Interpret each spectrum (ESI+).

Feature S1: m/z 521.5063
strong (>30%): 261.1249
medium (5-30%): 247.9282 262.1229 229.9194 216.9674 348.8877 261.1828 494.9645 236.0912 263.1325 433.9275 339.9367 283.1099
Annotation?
Candidate ion formulas, none certain: C33H65N2O2+ 0.09. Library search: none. Observed at 1.9 min.

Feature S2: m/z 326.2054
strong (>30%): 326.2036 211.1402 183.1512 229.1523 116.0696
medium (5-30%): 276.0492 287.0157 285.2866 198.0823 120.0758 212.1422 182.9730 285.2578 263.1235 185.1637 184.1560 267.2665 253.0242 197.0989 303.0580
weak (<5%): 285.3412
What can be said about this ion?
Ion formula probably C16H28N3O4+. This scan alone may not settle the call. Observed at 2.3 min.

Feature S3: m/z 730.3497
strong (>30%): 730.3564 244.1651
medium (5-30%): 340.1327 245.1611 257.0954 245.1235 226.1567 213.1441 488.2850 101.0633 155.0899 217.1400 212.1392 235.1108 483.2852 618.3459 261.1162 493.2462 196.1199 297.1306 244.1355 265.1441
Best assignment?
Ion formula probably C35H52N7O8S+. This scan alone may not settle the call. Confidence 0.71. Observed at 2.9 min.
Ranked candidates for C35H51N7O8S [M+H]+: CSCCC(NC(=O)C1CCC(=O)N1)C(=O)N1CCCC1C(=O)NC(Cc1ccccc1)C(=O)N1CCCC1C(=O)NC(CCCCN)C(=O)O (in silico), p=14%; not listed, p=86%

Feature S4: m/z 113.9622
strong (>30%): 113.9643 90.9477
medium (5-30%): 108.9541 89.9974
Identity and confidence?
Reads as iron adduct ion (FeC2H4NO+). This scan alone may not settle the call. Confidence 0.94. Observed at 10.0 min.

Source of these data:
Organism or sample type: Staphylococcus aureus
Acquired on: maXis
Study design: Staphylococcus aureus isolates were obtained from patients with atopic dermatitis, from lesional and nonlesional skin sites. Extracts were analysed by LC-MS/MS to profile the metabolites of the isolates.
Clinical group: atopic dermatitis
Extract: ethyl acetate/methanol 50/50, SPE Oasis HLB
Material: bacterial isolate extract
Dataset: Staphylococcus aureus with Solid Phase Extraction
